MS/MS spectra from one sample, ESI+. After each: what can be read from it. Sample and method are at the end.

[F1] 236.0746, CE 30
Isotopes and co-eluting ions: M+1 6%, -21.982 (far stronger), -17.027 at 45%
95.8826:58 109.0290:65[C6H5O2+] 110.0320:93 141.0010:209[C6H5O2S+ (loss of C6H9N)] 200.1767:74 219.0479:999[C12H11O2S+ (loss of NH3)]
Assignment: Best ion formula, uncertain: C12H14NO2S+. RT = 169 s

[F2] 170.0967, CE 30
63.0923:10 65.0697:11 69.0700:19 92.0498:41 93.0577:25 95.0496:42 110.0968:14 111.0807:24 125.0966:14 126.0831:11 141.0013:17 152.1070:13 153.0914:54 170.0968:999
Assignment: Composition C12H12N+; not identified further. RT = 169 s

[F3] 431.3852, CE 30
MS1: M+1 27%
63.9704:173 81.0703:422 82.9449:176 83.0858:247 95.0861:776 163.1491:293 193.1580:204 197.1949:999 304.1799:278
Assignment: Small ions: 95.0861 C7H11+, 83.0858 C6H11+, 81.0703 C6H9+. RT = 169 s

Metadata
Organism or sample type: Homo sapiens
Acquired on: Thermo Q Exactive Plus Orbitrap
Run details: material: jejunum lumen supernatant; time: time point 1; method: HILIC, positive mode; factor: Time point 1
Title: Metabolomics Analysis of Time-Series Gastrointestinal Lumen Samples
